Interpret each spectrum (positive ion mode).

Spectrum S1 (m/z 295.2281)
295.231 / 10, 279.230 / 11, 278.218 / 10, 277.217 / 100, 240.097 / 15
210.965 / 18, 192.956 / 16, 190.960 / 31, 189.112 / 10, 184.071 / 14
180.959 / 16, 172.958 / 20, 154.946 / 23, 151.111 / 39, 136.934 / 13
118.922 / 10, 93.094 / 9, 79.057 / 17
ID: Best ion formula, uncertain: C18H31O3+. RT = 8.5 min

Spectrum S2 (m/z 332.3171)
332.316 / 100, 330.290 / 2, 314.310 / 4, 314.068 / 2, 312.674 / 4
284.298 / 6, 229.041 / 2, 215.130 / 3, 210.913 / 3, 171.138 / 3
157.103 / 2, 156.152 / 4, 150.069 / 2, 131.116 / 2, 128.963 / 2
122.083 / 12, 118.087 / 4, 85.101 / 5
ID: Best ion formula, uncertain: C19H42NO3+. RT = 7.7 min

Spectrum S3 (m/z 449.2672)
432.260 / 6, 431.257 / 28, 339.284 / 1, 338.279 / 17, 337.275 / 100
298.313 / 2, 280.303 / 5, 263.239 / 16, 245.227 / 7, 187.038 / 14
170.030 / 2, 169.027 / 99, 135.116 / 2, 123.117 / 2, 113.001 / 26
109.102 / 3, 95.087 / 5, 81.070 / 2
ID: Tentatively CCCCCC=CCC=CCCCCCCCC(=O)OCC(O)COP(=O)(O)OC or a related isomer (C22H41O7P, [M+H]+). RT = 8.7 min.
Peaks: 95.087: C7H11+; 113.001: CH6O4P+; 169.027: C4H10O5P+; 187.038: C4H12O6P+; 245.227: C18H29+; 263.239: C18H31O+; 337.275: C21H37O3+; 431.257: C22H40O6P+ (loss of H2O)
Chance of each structure for C22H41O7P [M+H]+: 0.35 CCCCCC=CCC=CCCCCCCCC(=O)OCC(O)COP(=O)(O)OC; 0.04 CCCCCC=CCC=CCCCCCCCC(=O)OC(CO)COP(=O)(O)OC (in silico); 0.61 other

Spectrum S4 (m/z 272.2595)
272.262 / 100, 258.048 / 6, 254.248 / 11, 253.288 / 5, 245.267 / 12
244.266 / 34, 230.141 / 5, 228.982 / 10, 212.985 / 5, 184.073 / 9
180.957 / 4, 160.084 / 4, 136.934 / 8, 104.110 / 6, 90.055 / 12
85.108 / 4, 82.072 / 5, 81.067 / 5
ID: Composition C16H34NO2+; not identified further. RT = 8.7 min

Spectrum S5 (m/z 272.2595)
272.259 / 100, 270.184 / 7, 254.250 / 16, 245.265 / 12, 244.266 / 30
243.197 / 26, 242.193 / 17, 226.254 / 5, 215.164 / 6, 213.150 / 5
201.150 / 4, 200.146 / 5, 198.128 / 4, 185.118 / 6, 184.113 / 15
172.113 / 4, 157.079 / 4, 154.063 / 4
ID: Best ion formula, uncertain: C16H34NO2+. RT = 8.7 min

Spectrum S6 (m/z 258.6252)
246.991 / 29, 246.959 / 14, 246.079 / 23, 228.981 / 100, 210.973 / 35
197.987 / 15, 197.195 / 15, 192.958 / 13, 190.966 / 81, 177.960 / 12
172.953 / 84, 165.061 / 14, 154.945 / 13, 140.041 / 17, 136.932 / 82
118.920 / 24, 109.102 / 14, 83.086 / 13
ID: Likely inorganic or metal-containing ion. RT = 7.9 min

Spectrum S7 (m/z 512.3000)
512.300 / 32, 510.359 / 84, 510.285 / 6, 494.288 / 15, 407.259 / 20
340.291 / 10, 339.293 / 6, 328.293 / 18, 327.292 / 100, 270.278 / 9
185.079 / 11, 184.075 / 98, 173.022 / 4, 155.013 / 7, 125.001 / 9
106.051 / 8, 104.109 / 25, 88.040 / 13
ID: Tentatively the lipid LPS 17:0 (C23H46NO9P, [M+H]+). RT = 8.5 min.
Peaks: 88.040: C3H6NO2+; 104.109: C5H14NO+; 106.051: C3H8NO3+; 125.001: C2H6O4P+; 173.022: C3H10O6P+; 184.075: C5H15NO4P+; 327.292: C20H39O3+; 339.293: C21H39O3+; 407.259: C20H40O6P+; 494.288: C23H45NO8P+ (loss of H2O); 512.300: precursor

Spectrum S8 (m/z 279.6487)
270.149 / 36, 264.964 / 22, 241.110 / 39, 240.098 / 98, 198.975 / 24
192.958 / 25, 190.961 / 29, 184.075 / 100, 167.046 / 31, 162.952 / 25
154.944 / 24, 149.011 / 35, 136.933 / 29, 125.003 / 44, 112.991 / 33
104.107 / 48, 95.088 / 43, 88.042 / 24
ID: No annotation. RT = 7.9 min

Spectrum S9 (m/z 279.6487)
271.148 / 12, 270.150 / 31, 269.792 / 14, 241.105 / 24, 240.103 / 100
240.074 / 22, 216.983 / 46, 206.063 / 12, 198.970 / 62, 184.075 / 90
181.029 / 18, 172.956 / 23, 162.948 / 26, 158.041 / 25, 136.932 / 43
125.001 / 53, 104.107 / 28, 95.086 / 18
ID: Not annotated. RT = 7.8 min

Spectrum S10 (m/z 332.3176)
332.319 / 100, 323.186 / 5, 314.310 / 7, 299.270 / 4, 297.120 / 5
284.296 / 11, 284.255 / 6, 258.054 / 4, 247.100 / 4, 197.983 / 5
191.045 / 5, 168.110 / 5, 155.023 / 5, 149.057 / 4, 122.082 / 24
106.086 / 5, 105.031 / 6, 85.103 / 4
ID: Best ion formula, uncertain: C19H42NO3+. A better scan would help confirm this. RT = 7.8 min

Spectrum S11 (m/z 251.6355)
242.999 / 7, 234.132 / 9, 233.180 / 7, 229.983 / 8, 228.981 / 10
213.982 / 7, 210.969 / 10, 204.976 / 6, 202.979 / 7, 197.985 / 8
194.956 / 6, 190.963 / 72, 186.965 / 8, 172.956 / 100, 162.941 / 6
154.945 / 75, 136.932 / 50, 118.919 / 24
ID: Likely inorganic or metal-containing ion. RT = 8.6 min

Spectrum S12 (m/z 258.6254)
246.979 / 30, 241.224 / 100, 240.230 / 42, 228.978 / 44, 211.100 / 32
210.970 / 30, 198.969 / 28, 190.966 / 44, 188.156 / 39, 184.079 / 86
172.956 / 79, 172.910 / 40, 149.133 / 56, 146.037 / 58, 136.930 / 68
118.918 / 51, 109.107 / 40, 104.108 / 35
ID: Likely inorganic or metal-containing ion. A better scan would help confirm this. RT = 7.9 min

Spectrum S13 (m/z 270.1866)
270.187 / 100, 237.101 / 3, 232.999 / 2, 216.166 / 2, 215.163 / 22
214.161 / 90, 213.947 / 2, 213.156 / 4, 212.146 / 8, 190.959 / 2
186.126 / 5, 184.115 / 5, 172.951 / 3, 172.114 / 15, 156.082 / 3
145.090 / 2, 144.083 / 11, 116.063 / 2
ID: C18H24NO+; most likely C18H23NO as [M+H]+. No structure assigned. RT = 8.9 min.
Peaks: 144.083: C10H10N+; 172.114: C12H14N+ (loss of C6H10O); 212.146: C15H18N+ (loss of C3H6O); 214.161: C15H20N+ (loss of C3H4O); 270.187: precursor

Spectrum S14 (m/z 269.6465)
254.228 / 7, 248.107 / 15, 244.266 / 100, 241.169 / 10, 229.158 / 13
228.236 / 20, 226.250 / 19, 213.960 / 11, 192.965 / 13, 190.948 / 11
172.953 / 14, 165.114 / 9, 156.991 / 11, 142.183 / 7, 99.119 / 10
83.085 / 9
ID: Unassigned. RT = 8.8 min

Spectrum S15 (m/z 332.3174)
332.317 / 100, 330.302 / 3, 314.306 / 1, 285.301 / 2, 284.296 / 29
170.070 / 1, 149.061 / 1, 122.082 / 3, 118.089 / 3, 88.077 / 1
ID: C19H42NO3+; most likely C19H41NO3 as [M+H]+. No structure assigned. RT = 7.9 min.
Peaks: 122.082: C4H12NO3+; 284.296: C18H38NO+ (loss of CH4O2); 314.306: C19H40NO2+ (loss of H2O); 332.317: precursor
Chance of each structure for C19H41NO3 [M+H]+: 0.20 CCCCCCCCCCCCCCC[N+]([O-])(CCO)CCO (in silico); 0.80 other

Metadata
Sample origin: Mus musculus
MS platform: Bruker impact HD (Q-TOF)
Preparation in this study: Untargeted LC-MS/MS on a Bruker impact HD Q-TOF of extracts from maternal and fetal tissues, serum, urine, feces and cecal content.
Sample metadata: time: embryonic day 17.5; material: colon
Data set: Maternal and fetal metabolites during MIA (mouse) Streptomycin/control E17.5
Keywords: microbiome, fetomaternal, pregnancy, antibiotics
Accession: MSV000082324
